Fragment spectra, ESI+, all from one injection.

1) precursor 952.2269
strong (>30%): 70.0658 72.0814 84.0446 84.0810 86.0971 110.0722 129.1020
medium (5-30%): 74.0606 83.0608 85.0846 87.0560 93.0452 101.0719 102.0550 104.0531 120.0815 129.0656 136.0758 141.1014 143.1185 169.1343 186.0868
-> Fragments with one fitting formula: 169.1343 C9H17N2O+, 143.1185 C7H15N2O+, 136.0758 C8H10NO+, 129.0656 C5H9N2O2+, 102.0550 C4H8NO2+, 93.0452 C5H5N2+, 87.0560 C3H7N2O+, 86.0971 C5H12N+, 84.0810 C5H10N+, 84.0446 C4H6NO+, 83.0608 C4H7N2+, 74.0606 C3H8NO+, 72.0814 C4H10N+, 70.0658 C4H8N+.

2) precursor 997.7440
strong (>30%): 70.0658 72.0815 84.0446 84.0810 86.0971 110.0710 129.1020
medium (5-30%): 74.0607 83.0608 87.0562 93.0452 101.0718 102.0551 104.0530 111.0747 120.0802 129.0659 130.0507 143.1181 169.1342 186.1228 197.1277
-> Fragments with one fitting formula: 169.1342 C9H17N2O+, 143.1181 C7H15N2O+, 130.0507 C5H8NO3+, 129.0659 C5H9N2O2+, 110.0710 C5H8N3+, 102.0551 C4H8NO2+, 101.0718 C4H9N2O+, 93.0452 C5H5N2+, 86.0971 C5H12N+, 84.0810 C5H10N+, 84.0446 C4H6NO+, 83.0608 C4H7N2+, 74.0607 C3H8NO+, 72.0815 C4H10N+, 70.0658 C4H8N+.

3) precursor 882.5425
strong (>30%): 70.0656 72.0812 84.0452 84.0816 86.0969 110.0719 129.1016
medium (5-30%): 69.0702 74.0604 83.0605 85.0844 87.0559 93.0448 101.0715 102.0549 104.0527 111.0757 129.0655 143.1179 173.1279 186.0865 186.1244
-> Fragments with one fitting formula: 143.1179 C7H15N2O+, 129.0655 C5H9N2O2+, 102.0549 C4H8NO2+, 101.0715 C4H9N2O+, 93.0448 C5H5N2+, 87.0559 C3H7N2O+, 86.0969 C5H12N+, 84.0816 C5H10N+, 84.0452 C4H6NO+, 83.0605 C4H7N2+, 74.0604 C3H8NO+, 72.0812 C4H10N+, 70.0656 C4H8N+, 69.0702 C5H9+.

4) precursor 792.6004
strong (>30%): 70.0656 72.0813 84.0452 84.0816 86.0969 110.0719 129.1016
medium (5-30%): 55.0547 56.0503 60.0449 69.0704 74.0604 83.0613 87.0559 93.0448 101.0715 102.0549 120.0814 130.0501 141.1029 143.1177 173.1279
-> Fragments with one fitting formula: 130.0501 C5H8NO3+, 102.0549 C4H8NO2+, 101.0715 C4H9N2O+, 93.0448 C5H5N2+, 87.0559 C3H7N2O+, 86.0969 C5H12N+, 84.0816 C5H10N+, 84.0452 C4H6NO+, 74.0604 C3H8NO+, 72.0813 C4H10N+, 70.0656 C4H8N+, 69.0704 C5H9+, 60.0449 C2H6NO+, 56.0503 C3H6N+, 55.0547 C4H7+.

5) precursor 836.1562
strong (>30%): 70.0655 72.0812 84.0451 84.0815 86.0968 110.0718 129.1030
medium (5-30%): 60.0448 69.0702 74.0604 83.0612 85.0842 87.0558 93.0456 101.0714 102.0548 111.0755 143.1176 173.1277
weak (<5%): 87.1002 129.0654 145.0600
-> Fragments with one fitting formula: 102.0548 C4H8NO2+, 101.0714 C4H9N2O+, 87.0558 C3H7N2O+, 86.0968 C5H12N+, 84.0815 C5H10N+, 84.0451 C4H6NO+, 74.0604 C3H8NO+, 72.0812 C4H10N+, 70.0655 C4H8N+, 69.0702 C5H9+, 60.0448 C2H6NO+.

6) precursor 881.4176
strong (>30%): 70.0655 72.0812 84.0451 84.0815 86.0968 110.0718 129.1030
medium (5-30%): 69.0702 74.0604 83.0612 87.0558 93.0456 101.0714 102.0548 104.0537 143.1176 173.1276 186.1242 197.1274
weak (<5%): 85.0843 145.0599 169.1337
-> Fragments with one fitting formula: 102.0548 C4H8NO2+, 101.0714 C4H9N2O+, 87.0558 C3H7N2O+, 86.0968 C5H12N+, 84.0815 C5H10N+, 84.0451 C4H6NO+, 83.0612 C4H7N2+, 74.0604 C3H8NO+, 72.0812 C4H10N+, 70.0655 C4H8N+, 69.0702 C5H9+.

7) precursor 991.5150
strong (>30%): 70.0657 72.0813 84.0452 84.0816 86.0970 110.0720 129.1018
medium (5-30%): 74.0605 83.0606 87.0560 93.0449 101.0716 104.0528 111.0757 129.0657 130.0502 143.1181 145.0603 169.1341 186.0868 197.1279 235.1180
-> Fragments with one fitting formula: 169.1341 C9H17N2O+, 145.0603 C5H9N2O3+, 143.1181 C7H15N2O+, 130.0502 C5H8NO3+, 129.0657 C5H9N2O2+, 101.0716 C4H9N2O+, 93.0449 C5H5N2+, 87.0560 C3H7N2O+, 86.0970 C5H12N+, 84.0452 C4H6NO+, 83.0606 C4H7N2+, 74.0605 C3H8NO+, 72.0813 C4H10N+, 70.0657 C4H8N+.

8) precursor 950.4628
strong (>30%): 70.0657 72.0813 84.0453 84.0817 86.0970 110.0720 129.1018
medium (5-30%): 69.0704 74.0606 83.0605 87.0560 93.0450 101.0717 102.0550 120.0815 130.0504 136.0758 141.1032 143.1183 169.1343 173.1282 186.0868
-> Fragments with one fitting formula: 169.1343 C9H17N2O+, 143.1183 C7H15N2O+, 136.0758 C8H10NO+, 130.0504 C5H8NO3+, 102.0550 C4H8NO2+, 101.0717 C4H9N2O+, 93.0450 C5H5N2+, 87.0560 C3H7N2O+, 86.0970 C5H12N+, 83.0605 C4H7N2+, 74.0606 C3H8NO+, 72.0813 C4H10N+, 70.0657 C4H8N+, 69.0704 C5H9+.

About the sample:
Organism listed for the study: Rattus norvegicus
Acquired on: Thermo Q Exactive HF-X Orbitrap
Sample metadata: method: positive ion mode, reversed phase HSS T3; chromatography: Reversed phase; ACQUITY UPLC HSS T3 (100 x 2.1mm,1.8um); material: Rat H9C2 cell line
Title: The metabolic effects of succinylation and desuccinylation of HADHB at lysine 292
